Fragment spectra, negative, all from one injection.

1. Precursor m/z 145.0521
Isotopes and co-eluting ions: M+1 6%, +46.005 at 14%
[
40.9741; 0.290
101.0613; 0.494
118.0418; 1.000 [C6H4N3- (HCN lost)]
145.0515; 0.455 [precursor]
]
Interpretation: Likely formula C7H6N4 ([M-H]-, ion C7H5N4-). It comes off at 164 s. Collision energy 77.

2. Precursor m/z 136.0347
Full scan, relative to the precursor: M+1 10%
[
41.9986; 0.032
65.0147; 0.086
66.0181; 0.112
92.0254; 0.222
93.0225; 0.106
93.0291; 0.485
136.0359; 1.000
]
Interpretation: Ion formula C5H3N4O-; adduct and structure open. What was isolated is the M+1 isotope of that ion. It comes off at 164 s. Collision energy 77.

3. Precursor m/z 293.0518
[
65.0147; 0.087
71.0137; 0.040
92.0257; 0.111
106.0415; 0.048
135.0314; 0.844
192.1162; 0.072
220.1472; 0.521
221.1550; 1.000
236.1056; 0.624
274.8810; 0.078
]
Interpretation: Not annotated. The spectrum may be mixed. It comes off at 165 s. Collision energy 77.

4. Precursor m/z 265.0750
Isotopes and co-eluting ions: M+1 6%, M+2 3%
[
59.0139; 1.000 [C2H3O2-]
93.0919; 0.097
96.9603; 0.199 [HO4S-]
]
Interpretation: Tentative composition C10H17O6S-. It comes off at 165 s. Collision energy 77.

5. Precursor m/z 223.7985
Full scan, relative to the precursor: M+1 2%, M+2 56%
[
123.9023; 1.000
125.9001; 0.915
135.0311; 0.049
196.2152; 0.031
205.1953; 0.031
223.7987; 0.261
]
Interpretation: Likely inorganic or metal-containing ion. A better scan would help confirm this. It comes off at 165 s. Collision energy 77.

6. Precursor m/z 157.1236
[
59.0140; 0.771 [C2H3O2- (C7H14 lost)]
59.9176; 0.113
66.0098; 0.123
130.0414; 0.309
157.1236; 1.000 [precursor]
]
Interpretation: Likely formula C9H18O2 ([M-H]-, ion C9H17O2-). The spectrum may be mixed. It comes off at 165 s. Collision energy 77.
Structure candidates for C9H18O2 [M-H]-, most likely first: Heptyl acetate, CCCCCCCOC(C)=O 0.30; none of these 0.70

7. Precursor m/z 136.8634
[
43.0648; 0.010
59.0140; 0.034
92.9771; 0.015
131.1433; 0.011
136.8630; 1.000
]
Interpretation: Likely inorganic or metal-containing ion. A better scan would help confirm this. It comes off at 166 s. Collision energy 77.

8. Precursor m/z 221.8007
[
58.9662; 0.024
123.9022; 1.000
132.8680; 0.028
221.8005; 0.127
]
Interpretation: Likely inorganic or metal-containing ion. It comes off at 166 s. Collision energy 77.

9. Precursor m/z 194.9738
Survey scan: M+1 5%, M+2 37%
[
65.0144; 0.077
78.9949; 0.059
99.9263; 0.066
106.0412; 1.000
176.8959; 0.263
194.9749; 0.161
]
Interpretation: Likely inorganic or metal-containing ion. A better scan would help confirm this. It comes off at 168 s. Collision energy 77.

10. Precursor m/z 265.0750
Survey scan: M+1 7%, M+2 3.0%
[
59.0139; 1.000 [C2H3O2-]
71.8884; 0.071
76.9665; 0.074
77.8988; 0.075
85.0294; 0.070 [C4H5O2-]
96.9603; 0.236 [HO4S-]
]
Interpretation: Likely formula C10H18O6S ([M-H]-, ion C10H17O6S-). A better scan would help confirm this. It comes off at 168 s. Collision energy 77.

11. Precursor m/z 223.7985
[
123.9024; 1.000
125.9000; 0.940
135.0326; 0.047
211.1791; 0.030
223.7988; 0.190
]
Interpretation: Likely inorganic or metal-containing ion. A better scan would help confirm this. It comes off at 169 s. Collision energy 77.

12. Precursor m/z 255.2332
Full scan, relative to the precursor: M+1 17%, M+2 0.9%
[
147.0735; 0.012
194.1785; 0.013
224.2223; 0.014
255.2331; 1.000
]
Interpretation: Ion formula C16H31O2-; adduct and structure open. It comes off at 169 s. Collision energy 77.

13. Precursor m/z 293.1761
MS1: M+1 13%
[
65.0147; 0.064
92.0259; 0.118 [C6H4O-•]
135.0315; 1.000
192.1165; 0.088
193.1596; 0.056 [C13H21O-]
218.0950; 0.041
220.1472; 0.526 [C14H20O2-•]
221.1548; 0.999 [C14H21O2- (C3H4O2 lost)]
236.1056; 0.614 [C13H16O4-•]
274.8811; 0.048
]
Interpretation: Ion formula C17H25O4-; adduct and structure open. Likely class: Prenol lipids. It comes off at 169 s. Collision energy 77.

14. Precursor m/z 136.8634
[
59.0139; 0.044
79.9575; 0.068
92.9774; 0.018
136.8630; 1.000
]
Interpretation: Likely inorganic or metal-containing ion. A better scan would help confirm this. It comes off at 169 s. Collision energy 77.

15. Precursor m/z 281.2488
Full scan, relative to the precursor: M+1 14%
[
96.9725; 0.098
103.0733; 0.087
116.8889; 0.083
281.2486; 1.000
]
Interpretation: Ion formula C18H33O2-; adduct and structure open. Possibly formed in the source. It comes off at 170 s. Collision energy 77.

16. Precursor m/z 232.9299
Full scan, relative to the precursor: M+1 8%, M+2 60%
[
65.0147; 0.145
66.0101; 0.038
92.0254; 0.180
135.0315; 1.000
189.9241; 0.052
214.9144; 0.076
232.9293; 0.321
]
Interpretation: Likely inorganic or metal-containing ion. A better scan would help confirm this. It comes off at 171 s. Collision energy 77.

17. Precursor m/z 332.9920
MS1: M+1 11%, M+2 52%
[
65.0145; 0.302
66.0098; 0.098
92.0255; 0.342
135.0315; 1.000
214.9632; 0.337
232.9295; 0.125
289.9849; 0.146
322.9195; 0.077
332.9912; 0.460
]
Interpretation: No annotation. It comes off at 171 s. Collision energy 77.

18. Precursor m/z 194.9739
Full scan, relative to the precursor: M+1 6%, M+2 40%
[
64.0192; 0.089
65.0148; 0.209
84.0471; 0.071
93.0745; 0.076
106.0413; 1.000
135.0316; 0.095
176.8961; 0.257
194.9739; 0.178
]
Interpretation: Likely inorganic or metal-containing ion. A better scan would help confirm this. It comes off at 171 s. Collision energy 77.

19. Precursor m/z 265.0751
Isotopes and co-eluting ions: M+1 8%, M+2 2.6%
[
59.0139; 1.000 [C2H3O2-]
62.9023; 0.077
96.9602; 0.217 [HO4S-]
186.8660; 0.096
]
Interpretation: Tentative composition C10H17O6S-. It comes off at 172 s. Collision energy 77.

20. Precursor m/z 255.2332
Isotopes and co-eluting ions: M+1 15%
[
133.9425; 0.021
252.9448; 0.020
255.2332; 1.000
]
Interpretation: Tentative composition C16H31O2-. A better scan would help confirm this. It comes off at 172 s. Collision energy 77.

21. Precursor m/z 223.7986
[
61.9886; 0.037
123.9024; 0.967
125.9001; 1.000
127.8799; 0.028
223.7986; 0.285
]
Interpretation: Likely inorganic or metal-containing ion. It comes off at 173 s. Collision energy 77.

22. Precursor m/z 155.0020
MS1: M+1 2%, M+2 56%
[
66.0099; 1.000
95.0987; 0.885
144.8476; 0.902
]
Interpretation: Tentative composition C3H7O5S-. Another ion of the same compound would help confirm this. Some main peaks are unassigned, so the spectrum may be mixed. It comes off at 174 s. Collision energy 77.

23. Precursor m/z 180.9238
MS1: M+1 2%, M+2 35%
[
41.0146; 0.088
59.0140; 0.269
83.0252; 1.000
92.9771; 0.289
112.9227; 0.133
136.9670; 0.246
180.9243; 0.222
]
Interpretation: No annotation. It comes off at 174 s. Collision energy 77.

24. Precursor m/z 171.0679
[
65.0148; 0.350 [C3HN2-]
144.0571; 0.466 [C8H6N3- (HCN lost)]
171.0677; 1.000 [precursor]
]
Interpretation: Likely formula C9H8N4 ([M-H]-, ion C9H7N4-). The spectrum may be mixed. It comes off at 174 s. Collision energy 77.

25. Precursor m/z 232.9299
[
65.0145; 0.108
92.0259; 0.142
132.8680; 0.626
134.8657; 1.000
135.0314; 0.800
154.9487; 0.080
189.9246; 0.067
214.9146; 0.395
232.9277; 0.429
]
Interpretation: Likely inorganic or metal-containing ion. The spectrum may be mixed. It comes off at 174 s. Collision energy 77.

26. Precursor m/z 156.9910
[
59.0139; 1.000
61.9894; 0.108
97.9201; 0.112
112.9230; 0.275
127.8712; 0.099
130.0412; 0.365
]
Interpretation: Losses from the precursor: H3PO4 to 59.0139. The spectrum may be mixed. It comes off at 175 s. Collision energy 77.

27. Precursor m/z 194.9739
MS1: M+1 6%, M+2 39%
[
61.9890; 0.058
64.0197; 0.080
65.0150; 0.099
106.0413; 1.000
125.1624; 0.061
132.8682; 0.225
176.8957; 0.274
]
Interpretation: Likely inorganic or metal-containing ion. A better scan would help confirm this. It comes off at 175 s. Collision energy 77.

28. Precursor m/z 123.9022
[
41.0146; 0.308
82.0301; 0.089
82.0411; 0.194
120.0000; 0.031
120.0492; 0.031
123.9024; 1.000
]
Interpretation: Unknown. It comes off at 175 s. Collision energy 77.

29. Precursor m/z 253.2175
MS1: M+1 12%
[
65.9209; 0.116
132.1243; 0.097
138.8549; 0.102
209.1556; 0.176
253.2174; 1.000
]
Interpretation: Ion formula C16H29O2-; adduct and structure open. Possibly formed in the source. It comes off at 175 s. Collision energy 77.

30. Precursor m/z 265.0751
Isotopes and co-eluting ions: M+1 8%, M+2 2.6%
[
59.0139; 1.000 [C2H3O2-]
60.0364; 0.074
85.0300; 0.144 [C4H5O2-]
96.9605; 0.217 [HO4S-]
]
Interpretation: Likely formula C10H18O6S ([M-H]-, ion C10H17O6S-). A better scan would help confirm this. It comes off at 176 s. Collision energy 77.

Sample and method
Mass spectrometer: Thermo Orbitrap Exploris 240
Sample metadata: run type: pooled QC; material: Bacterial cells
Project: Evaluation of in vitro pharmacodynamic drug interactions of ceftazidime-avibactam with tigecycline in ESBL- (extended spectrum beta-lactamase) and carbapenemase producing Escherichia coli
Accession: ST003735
